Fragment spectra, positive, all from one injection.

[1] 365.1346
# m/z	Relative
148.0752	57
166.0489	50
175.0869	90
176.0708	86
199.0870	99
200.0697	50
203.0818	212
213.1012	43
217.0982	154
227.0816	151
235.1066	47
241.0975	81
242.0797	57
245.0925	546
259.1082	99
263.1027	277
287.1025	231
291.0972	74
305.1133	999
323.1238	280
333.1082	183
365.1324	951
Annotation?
Precursor loses CH4O to 333.1082, C2H2O to 323.1238, C2H4O2 to 305.1133, C6H10O5 to 203.0818. Tentative formulas, best first: C17H21N2O7+, score 0.89. The first would be C17H20N2O7 as [M+H]+. Under C17H21N2O7+: main product ions: 333.1082 C16H17N2O6+, 323.1238 C15H19N2O6+, 305.1133 C15H17N2O5+, 291.0972 C14H15N2O5+, 287.1025 C15H15N2O4+, 263.1027 C13H15N2O4+, 259.1082 C14H15N2O3+, 245.0925 C13H13N2O3+, 241.0975 C14H13N2O2+, 227.0816 C13H11N2O2+, 217.0982 C12H13N2O2+, 203.0818 C11H11N2O2+, 199.0870 C12H11N2O+, 176.0708 C10H10NO2+, 175.0869 C10H11N2O+, 148.0752 C9H10NO+. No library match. Collision energy 27.5.

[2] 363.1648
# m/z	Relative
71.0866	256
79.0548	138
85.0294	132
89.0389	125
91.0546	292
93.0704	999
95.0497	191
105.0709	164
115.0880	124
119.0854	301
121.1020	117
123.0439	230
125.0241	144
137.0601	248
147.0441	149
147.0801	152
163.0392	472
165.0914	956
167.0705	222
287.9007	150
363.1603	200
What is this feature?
Tentative composition C16H27O9+. Collision energy 27.5.
Ranked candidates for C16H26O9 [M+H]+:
- CC(O)(COC1OC(CO)C(O)C(O)C1O)C1=C(C(=O)O)CCCC1 16%
- C=CC1C(OC2OC(CO)C(O)C(O)C2O)OC=C(CO)C1CCO 3%
- not listed 81%
Peak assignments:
- 167.0705 C9H11O3+ (C7H16O6 lost)
- 165.0914 C10H13O2+ (C6H14O7 lost)
- 163.0392 C9H7O3+
- 147.0801 C10H11O+
- 147.0441 C9H7O2+
- 137.0601 C8H9O2+
- 125.0241 C6H5O3+
- 123.0439 C7H7O2+
- 121.1020 C9H13+
- 119.0854 C9H11+
- 105.0709 C8H9+
- 95.0497 C6H7O+
- 93.0704 C7H9+
- 91.0546 C7H7+
- 89.0389 C7H5+
- 85.0294 C4H5O2+
- 79.0548 C6H7+
- 71.0866 C5H11+

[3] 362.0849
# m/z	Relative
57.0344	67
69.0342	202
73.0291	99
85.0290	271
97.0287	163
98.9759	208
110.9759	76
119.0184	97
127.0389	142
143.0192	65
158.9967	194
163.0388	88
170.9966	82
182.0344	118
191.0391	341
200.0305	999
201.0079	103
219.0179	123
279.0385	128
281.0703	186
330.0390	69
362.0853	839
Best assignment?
Low-mass fragments fit 127.0389 C6H7O3+, 97.0287 C5H5O2+, 85.0290 C4H5O2+, 73.0291 C3H5O2+, 69.0342 C4H5O+. Formula: undetermined. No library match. Collision energy 27.5.

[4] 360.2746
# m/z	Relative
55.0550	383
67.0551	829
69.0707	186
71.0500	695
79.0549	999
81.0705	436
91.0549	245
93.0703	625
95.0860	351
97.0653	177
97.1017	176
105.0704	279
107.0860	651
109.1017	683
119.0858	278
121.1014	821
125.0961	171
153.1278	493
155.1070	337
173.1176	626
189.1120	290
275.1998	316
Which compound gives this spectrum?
C19H38NO5+; most likely C19H34O5 as [M+NH4]+. No structure assigned. Collision energy 27.5.
Peak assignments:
- 189.1120 C9H17O4+ (C10H21NO lost)
- 173.1176 C9H17O3+ (C10H21NO2 lost)
- 155.1070 C9H15O2+
- 153.1278 C10H17O+
- 125.0961 C8H13O+
- 121.1014 C9H13+
- 119.0858 C9H11+
- 109.1017 C8H13+
- 107.0860 C8H11+
- 105.0704 C8H9+
- 97.1017 C7H13+
- 97.0653 C6H9O+
- 95.0860 C7H11+
- 93.0703 C7H9+
- 91.0549 C7H7+
- 81.0705 C6H9+
- 79.0549 C6H7+
- 71.0500 C4H7O+
- 69.0707 C5H9+
- 67.0551 C5H7+
- 55.0550 C4H7+

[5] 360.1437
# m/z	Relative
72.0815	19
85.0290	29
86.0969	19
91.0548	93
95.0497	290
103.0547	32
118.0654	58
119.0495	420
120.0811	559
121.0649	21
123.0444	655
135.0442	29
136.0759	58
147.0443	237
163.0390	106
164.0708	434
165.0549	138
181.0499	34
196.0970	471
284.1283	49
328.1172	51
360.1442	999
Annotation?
C19H22NO6+; most likely C19H21NO6 as [M+H]+. No structure assigned. Collision energy 27.5.
Peak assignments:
- 360.1442 precursor
- 284.1283 C17H18NO3+ (C2H4O3 lost)
- 196.0970 C10H14NO3+ (C9H8O3 lost)
- 181.0499 C9H9O4+ (C10H13NO2 lost)
- 165.0549 C9H9O3+ (C10H13NO3 lost)
- 164.0708 C9H10NO2+ (C10H12O4 lost)
- 163.0390 C9H7O3+ (C10H15NO3 lost)
- 147.0443 C9H7O2+
- 136.0759 C8H10NO+
- 135.0442 C8H7O2+
- 123.0444 C7H7O2+
- 120.0811 C8H10N+
- 119.0495 C8H7O+
- 118.0654 C8H8N+
- 103.0547 C8H7+
- 95.0497 C6H7O+
- 91.0548 C7H7+
- 85.0290 C4H5O2+

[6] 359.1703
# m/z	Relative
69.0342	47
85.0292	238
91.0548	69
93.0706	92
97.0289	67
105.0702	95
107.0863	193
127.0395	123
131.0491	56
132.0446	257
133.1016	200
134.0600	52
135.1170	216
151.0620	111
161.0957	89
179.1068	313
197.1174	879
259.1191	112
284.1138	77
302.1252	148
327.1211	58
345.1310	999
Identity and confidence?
C17H27O8+; most likely C17H26O8 as [M+H]+. No structure assigned. Collision energy 27.5.
Ranked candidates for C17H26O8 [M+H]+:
- CC1(C)CC(OC2OC(CO)C(O)C(O)C2O)CC2(C)OC(=O)C=C12 38%
- not listed 62%
Peak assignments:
- 259.1191 C12H19O6+ (C5H8O2 lost)
- 197.1174 C11H17O3+ (C6H10O5 lost)
- 179.1068 C11H15O2+ (C6H12O6 lost)
- 161.0957 C11H13O+ (C6H14O7 lost)
- 135.1170 C10H15+
- 133.1016 C10H13+
- 131.0491 C9H7O+
- 127.0395 C6H7O3+
- 107.0863 C8H11+
- 105.0702 C8H9+
- 97.0289 C5H5O2+
- 93.0706 C7H9+
- 91.0548 C7H7+
- 85.0292 C4H5O2+
- 69.0342 C4H5O+

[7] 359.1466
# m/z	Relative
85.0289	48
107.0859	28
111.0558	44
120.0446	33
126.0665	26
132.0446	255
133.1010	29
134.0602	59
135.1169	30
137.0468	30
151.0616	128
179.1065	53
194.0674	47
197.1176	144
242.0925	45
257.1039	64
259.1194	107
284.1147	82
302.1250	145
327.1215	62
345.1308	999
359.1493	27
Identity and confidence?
Low-mass fragments fit 151.0616 C6H7N4O+. Tentative formulas, best first: C16H19N6O4+, score 0.38. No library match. Collision energy 27.5.

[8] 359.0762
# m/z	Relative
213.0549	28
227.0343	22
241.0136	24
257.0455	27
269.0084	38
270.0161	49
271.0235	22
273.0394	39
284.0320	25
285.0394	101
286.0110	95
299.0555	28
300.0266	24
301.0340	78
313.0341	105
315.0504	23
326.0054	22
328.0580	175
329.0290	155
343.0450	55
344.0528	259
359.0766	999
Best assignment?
Tentatively COc1cc2c(=O)oc3c(OC)c(OC)cc4c(=O)oc(c1OC)c2c34 or a related isomer (C18H14O8, [M+H]+). Collision energy 27.5.
Ranked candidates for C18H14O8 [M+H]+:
- COc1cc2c(=O)oc3c(OC)c(OC)cc4c(=O)oc(c1OC)c2c34 14%
- not listed 86%
Peak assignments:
- 359.0766 precursor
- 344.0528 C17H12O8+•
- 343.0450 C17H11O8+ (CH4 lost)
- 329.0290 C16H9O8+ (C2H6 lost)
- 328.0580 C17H12O7+•
- 315.0504 C16H11O7+ (C2H4O lost)
- 313.0341 C16H9O7+ (C2H6O lost)
- 301.0340 C15H9O7+ (C3H6O lost)
- 299.0555 C16H11O6+ (C2H4O2 lost)
- 285.0394 C15H9O6+ (C3H6O2 lost)
- 273.0394 C14H9O6+ (C4H6O2 lost)
- 257.0455 C14H9O5+ (C4H6O3 lost)
- 227.0343 C13H7O4+ (C5H8O4 lost)
- 213.0549 C13H9O3+ (C5H6O5 lost)

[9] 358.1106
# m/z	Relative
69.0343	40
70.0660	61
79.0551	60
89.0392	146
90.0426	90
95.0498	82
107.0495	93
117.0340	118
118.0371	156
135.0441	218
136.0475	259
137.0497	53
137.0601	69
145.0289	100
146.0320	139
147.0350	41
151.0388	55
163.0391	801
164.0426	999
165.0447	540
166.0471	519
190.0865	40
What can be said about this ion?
Low-mass fragments fit 137.0601 C8H9O2+, 107.0495 C7H7O+, 95.0498 C6H7O+, 89.0392 C7H5+. Formula: undetermined. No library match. Collision energy 27.5.

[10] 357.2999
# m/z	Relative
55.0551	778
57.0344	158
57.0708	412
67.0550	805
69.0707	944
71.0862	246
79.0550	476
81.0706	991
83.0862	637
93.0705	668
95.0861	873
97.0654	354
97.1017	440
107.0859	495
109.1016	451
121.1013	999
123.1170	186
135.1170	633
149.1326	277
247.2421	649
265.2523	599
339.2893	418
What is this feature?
A weak lead: MG 18:1, C21H40O4, [M+H]+. Collision energy 27.5.
Peak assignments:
- 339.2893 C21H39O3+ (H2O lost)
- 265.2523 C18H33O+ (C3H8O3 lost)
- 247.2421 C18H31+ (C3H10O4 lost)
- 149.1326 C11H17+
- 135.1170 C10H15+
- 123.1170 C9H15+
- 121.1013 C9H13+
- 109.1016 C8H13+
- 107.0859 C8H11+
- 97.1017 C7H13+
- 97.0654 C6H9O+
- 95.0861 C7H11+
- 93.0705 C7H9+
- 83.0862 C6H11+
- 81.0706 C6H9+
- 79.0550 C6H7+
- 71.0862 C5H11+
- 69.0707 C5H9+
- 67.0550 C5H7+
- 57.0708 C4H9+
- 57.0344 C3H5O+
- 55.0551 C4H7+

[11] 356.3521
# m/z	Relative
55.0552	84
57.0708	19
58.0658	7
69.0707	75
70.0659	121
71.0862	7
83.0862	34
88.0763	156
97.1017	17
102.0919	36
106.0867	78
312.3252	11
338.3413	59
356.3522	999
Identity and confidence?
[M+H]+ of C22H45NO2; probably n-oleyldiethanolamine, CCCCCCCCC=CCCCCCCCCN(CCO)CCO or a near isomer. Collision energy 27.5.
Ranked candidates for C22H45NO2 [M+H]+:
- n-oleyldiethanolamine, CCCCCCCCC=CCCCCCCCCN(CCO)CCO 72%
- not listed 28%
Peak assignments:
- 356.3522 precursor
- 338.3413 C22H44NO+ (H2O lost)
- 106.0867 C4H12NO2+
- 102.0919 C5H12NO+
- 97.1017 C7H13+
- 88.0763 C4H10NO+
- 83.0862 C6H11+
- 71.0862 C5H11+
- 70.0659 C4H8N+
- 69.0707 C5H9+
- 58.0658 C3H8N+
- 57.0708 C4H9+
- 55.0552 C4H7+

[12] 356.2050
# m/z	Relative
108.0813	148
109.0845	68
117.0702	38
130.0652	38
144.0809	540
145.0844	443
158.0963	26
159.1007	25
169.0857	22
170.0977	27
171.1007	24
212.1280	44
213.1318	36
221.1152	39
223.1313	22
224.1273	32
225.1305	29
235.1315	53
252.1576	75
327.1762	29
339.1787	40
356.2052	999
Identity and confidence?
Low-mass fragments fit 144.0809 C10H10N+, 130.0652 C9H8N+, 117.0702 C9H9+, 108.0813 C7H10N+. Formula: undetermined. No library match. Collision energy 27.5.

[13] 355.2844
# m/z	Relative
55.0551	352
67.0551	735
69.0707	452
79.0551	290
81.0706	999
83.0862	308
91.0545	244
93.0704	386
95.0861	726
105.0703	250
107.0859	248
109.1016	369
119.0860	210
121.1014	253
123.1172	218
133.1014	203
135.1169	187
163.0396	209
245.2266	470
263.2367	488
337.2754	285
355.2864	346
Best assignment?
C21H39O4+; most likely C21H38O4 as [M+H]+. No structure assigned. Collision energy 27.5.
Peak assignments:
- 355.2864 precursor
- 337.2754 C21H37O3+ (H2O lost)
- 263.2367 C18H31O+ (C3H8O3 lost)
- 245.2266 C18H29+ (C3H10O4 lost)
- 135.1169 C10H15+
- 133.1014 C10H13+
- 123.1172 C9H15+
- 121.1014 C9H13+
- 119.0860 C9H11+
- 109.1016 C8H13+
- 107.0859 C8H11+
- 105.0703 C8H9+
- 95.0861 C7H11+
- 93.0704 C7H9+
- 91.0545 C7H7+
- 83.0862 C6H11+
- 81.0706 C6H9+
- 79.0551 C6H7+
- 69.0707 C5H9+
- 67.0551 C5H7+
- 55.0551 C4H7+

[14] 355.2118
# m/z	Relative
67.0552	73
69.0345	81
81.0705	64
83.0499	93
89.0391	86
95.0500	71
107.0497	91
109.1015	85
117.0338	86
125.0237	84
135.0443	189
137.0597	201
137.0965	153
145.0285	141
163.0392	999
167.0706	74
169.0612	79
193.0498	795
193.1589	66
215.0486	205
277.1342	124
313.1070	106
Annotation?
C19H31O6+; most likely C19H30O6 as [M+H]+. No structure assigned. Collision energy 27.5.
Peak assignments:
- 193.1589 C13H21O+ (C6H10O5 lost)
- 193.0498 C10H9O4+ (C9H22O2 lost)
- 167.0706 C9H11O3+ (C10H20O3 lost)
- 163.0392 C9H7O3+ (C10H24O3 lost)
- 145.0285 C9H5O2+
- 137.0965 C9H13O+
- 137.0597 C8H9O2+
- 135.0443 C8H7O2+
- 125.0237 C6H5O3+
- 117.0338 C8H5O+
- 109.1015 C8H13+
- 107.0497 C7H7O+
- 95.0500 C6H7O+
- 89.0391 C7H5+
- 83.0499 C5H7O+
- 81.0705 C6H9+
- 69.0345 C4H5O+
- 67.0552 C5H7+

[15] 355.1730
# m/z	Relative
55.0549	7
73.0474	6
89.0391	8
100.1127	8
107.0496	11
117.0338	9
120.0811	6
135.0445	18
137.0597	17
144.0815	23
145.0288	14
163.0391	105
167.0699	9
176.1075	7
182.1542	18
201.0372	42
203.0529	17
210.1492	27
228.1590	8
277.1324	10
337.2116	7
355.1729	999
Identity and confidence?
Tentative composition C16H28NaO7+. This spectrum alone may not be enough to confirm it. Collision energy 27.5.
Peak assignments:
- 355.1729 precursor
- 203.0529 C6H12NaO6+ (C10H16O lost)
- 201.0372 C6H10NaO6+ (C10H18O lost)
- 167.0699 C9H11O3+ (C7H17NaO4 lost)
- 163.0391 C9H7O3+ (C7H21NaO4 lost)
- 145.0288 C9H5O2+
- 137.0597 C8H9O2+
- 135.0445 C8H7O2+
- 117.0338 C8H5O+
- 107.0496 C7H7O+
- 89.0391 C7H5+
- 55.0549 C4H7+

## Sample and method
Source given for the study: Nyssa sinensis
Mass spectrometer: Q Exactive
Study: Reference metabolome of Nyssa sinensis, several tissues, redundant spectra removed
